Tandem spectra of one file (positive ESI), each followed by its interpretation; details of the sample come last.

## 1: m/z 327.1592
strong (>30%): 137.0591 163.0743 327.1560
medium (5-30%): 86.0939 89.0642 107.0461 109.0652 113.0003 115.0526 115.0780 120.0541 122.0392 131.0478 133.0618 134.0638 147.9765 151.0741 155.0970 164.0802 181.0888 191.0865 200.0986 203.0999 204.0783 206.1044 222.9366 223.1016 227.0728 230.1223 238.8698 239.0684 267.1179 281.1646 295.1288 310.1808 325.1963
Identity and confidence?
The ion is C20H23O4+. Estimated probability 1.00. Elutes at 3.3 min.
Possible structures for C20H26O6 [M+H-2H2O]+ (probability): Secoisolariciresinol, COc1cc(CC(CO)C(CO)Cc2ccc(O)c(OC)c2)ccc1O, p=0.25; none of these, p=0.75
Peak formulas, by exact mass: 327.1560 C20H23O4+ (precursor); 239.0684 C15H11O3+ (loss of C5H12O); 204.0783 C12H12O3+•; 163.0743 C10H11O2+ (loss of C10H12O2); 151.0741 C9H11O2+ (loss of C11H12O2); 137.0591 C8H9O2+ (loss of C12H14O2); 131.0478 C9H7O+ (loss of C11H16O3); 109.0652 C7H9O+

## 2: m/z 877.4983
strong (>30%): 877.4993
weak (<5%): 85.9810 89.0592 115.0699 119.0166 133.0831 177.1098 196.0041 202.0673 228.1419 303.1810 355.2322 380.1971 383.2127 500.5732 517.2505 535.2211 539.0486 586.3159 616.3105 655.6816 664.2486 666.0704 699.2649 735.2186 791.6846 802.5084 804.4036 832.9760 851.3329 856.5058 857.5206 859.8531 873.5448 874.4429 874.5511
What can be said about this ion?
Tentative composition C38H78NaO20+. This ion alone may not settle the call. Elutes at 3.3 min.

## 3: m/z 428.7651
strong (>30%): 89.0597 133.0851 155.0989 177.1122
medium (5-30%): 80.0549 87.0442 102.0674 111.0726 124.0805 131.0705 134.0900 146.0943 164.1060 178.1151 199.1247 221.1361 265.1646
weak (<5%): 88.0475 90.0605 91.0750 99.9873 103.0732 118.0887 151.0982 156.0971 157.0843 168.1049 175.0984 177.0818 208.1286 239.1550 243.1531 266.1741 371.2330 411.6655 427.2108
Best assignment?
Fragments with one fitting formula: 131.0705 C6H11O3+, 89.0597 C4H9O2+, 87.0442 C4H7O2+. Elutes at 3.3 min.

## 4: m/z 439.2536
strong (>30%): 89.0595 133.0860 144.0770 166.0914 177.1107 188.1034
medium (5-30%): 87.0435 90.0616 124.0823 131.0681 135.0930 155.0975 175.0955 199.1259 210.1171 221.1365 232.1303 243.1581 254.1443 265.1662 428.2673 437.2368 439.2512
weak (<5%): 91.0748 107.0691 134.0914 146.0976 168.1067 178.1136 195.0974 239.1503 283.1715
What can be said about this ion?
Fragments with one fitting formula: 133.0860 C6H13O3+, 89.0595 C4H9O2+, 87.0435 C4H7O2+. Elutes at 3.3 min.

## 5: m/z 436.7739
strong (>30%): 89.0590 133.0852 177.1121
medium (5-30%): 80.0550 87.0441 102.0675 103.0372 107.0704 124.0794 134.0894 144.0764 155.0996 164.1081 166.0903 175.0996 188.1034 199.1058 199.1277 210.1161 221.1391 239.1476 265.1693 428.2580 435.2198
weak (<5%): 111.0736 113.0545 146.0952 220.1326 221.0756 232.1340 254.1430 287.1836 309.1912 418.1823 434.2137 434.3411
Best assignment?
Fragments with one fitting formula: 107.0704 C4H11O3+, 89.0590 C4H9O2+, 87.0441 C4H7O2+. Elutes at 3.3 min.

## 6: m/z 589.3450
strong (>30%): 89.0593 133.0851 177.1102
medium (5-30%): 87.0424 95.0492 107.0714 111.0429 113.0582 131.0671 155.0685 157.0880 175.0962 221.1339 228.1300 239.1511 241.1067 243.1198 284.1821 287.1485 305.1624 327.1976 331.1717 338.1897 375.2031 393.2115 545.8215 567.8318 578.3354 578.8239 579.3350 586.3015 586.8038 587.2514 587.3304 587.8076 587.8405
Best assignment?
Likely formula C26H52O14 ([M+H]+, ion C26H53O14+). A better scan would help confirm this. Estimated probability 0.86. Elutes at 3.3 min.
Possible structures for C26H52O14 [M+H]+ (probability): CC(=O)OCCOCCOCCOCCOCCOCCOCCOCCOCCOCCOCCOCCO (in silico), p=0.17; COC(=O)CCOCCOCCOCCOCCOCCOCCOCCOCCOCCOCCOCCO, p=0.04; none of these, p=0.79
Peak formulas, by exact mass: 287.1485 C14H23O6+; 241.1067 C12H17O5+; 175.0962 C8H15O4+; 133.0851 C6H13O3+; 111.0429 C6H7O2+; 95.0492 C6H7O+; 89.0593 C4H9O2+

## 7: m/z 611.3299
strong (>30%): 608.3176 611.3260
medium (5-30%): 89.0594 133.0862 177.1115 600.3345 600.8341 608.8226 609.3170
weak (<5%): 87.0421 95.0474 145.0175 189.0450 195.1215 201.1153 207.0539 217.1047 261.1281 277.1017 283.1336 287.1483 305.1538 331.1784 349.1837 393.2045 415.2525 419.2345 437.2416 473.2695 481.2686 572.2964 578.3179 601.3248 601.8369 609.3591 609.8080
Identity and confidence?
Fragments with one fitting formula: 133.0862 C6H13O3+, 89.0594 C4H9O2+. Elutes at 3.3 min.

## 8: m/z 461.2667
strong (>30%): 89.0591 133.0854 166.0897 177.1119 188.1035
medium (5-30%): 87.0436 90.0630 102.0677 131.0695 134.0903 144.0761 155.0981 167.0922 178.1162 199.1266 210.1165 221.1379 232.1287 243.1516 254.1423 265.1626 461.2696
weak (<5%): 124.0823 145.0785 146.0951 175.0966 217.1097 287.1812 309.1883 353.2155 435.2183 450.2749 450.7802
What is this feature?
Fragments with one fitting formula: 144.0761 C5H10N3O2+, 89.0591 C4H9O2+, 87.0436 C4H7O2+. Elutes at 3.3 min.

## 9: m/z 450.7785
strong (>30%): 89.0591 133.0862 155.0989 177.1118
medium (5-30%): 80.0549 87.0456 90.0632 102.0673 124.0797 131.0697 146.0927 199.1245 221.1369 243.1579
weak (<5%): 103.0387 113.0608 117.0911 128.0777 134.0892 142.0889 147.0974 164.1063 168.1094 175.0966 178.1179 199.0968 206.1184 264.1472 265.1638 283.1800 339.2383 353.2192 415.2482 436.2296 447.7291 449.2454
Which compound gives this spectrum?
Fragments with one fitting formula: 133.0862 C6H13O3+, 89.0591 C4H9O2+. Elutes at 3.3 min.

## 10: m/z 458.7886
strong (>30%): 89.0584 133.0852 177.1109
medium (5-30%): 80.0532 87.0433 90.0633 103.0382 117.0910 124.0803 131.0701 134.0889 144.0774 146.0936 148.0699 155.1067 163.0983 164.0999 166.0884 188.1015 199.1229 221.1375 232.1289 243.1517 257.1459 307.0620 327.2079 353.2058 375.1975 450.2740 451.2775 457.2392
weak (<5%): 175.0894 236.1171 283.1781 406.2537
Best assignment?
Fragments with one fitting formula: 155.1067 C9H15O2+, 103.0382 C4H7O3+, 87.0433 C4H7O2+. Elutes at 3.4 min.

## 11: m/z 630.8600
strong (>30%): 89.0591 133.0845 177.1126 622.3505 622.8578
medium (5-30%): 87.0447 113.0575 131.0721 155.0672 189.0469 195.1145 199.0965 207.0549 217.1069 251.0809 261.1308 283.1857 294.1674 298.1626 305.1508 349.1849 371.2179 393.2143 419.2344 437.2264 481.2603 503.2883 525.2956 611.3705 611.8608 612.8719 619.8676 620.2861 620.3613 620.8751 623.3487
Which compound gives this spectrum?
Fragments with one fitting formula: 89.0591 C4H9O2+, 87.0447 C4H7O2+. Elutes at 3.4 min.

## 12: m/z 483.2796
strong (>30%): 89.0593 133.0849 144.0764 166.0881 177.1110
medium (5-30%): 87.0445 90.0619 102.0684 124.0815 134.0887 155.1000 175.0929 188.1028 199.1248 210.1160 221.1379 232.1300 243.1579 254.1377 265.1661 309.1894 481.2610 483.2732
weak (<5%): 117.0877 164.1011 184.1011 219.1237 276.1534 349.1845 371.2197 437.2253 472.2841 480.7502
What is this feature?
Fragments with one fitting formula: 89.0593 C4H9O2+, 87.0445 C4H7O2+. Elutes at 3.4 min.

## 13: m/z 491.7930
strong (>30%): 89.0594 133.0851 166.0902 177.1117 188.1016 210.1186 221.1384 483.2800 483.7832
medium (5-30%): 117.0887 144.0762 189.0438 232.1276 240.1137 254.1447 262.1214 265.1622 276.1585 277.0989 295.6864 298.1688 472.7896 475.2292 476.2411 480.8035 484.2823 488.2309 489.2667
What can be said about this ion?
Fragments with one fitting formula: 144.0762 C5H10N3O2+, 89.0594 C4H9O2+. Elutes at 3.4 min.

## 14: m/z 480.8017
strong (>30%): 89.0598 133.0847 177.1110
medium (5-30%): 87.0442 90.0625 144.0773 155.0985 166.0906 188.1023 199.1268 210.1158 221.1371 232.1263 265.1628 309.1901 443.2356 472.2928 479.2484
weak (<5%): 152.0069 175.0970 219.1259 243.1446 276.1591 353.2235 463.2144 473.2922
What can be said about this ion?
Fragments with one fitting formula: 89.0598 C4H9O2+, 87.0442 C4H7O2+. Elutes at 3.4 min.

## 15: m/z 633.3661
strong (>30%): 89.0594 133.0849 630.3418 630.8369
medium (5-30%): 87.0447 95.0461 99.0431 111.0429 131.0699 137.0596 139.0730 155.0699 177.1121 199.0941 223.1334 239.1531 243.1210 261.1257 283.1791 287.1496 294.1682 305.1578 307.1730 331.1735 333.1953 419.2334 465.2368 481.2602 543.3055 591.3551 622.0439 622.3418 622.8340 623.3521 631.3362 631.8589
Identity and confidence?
Tentative composition C28H57O15+. A better scan would help confirm this. Estimated probability 0.72. Elutes at 3.4 min.
Possible structures for C28H56O15 [M+H]+ (probability): COC(=O)CCOCCOCCOCCOCCOCCOCCOCCOCCOCCOCCOCCOCCO, p=0.27; CC(=O)OCCOCCOCCOCCOCCOCCOCCOCCOCCOCCOCCOCCOCCO, p=0.12; none of these, p=0.61
Peak formulas, by exact mass: 591.3551 C26H55O14+ (loss of C2H2O); 331.1735 C16H27O7+; 307.1730 C14H27O7+; 305.1578 C14H25O7+; 287.1496 C14H23O6+; 261.1257 C19H17O+; 243.1210 C12H19O5+; 223.1334 C13H19O3+; 177.1121 C8H17O4+; 155.0699 C8H11O3+; 137.0596 C8H9O2+; 133.0849 C6H13O3+; 131.0699 C6H11O3+; 111.0429 C6H7O2+; 99.0431 C5H7O2+; 89.0594 C4H9O2+; 87.0447 C4H7O2+

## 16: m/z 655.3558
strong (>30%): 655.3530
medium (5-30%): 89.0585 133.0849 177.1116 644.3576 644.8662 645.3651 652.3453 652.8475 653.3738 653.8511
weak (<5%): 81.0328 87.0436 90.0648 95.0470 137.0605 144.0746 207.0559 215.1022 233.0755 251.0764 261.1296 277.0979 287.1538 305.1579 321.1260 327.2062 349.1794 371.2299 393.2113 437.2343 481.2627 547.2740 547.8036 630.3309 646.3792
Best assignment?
Tentative composition C28H56NaO15+. This ion alone may not settle the call. Elutes at 3.4 min.

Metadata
Source: Homo sapiens
MS platform: maXis
Study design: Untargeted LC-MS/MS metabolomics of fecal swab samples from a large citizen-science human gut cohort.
Clinical group: unhealthy (not otherwise specified)
Material: feces
Extract: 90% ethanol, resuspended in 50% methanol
Title: AmericanGut3K dataset
MassIVE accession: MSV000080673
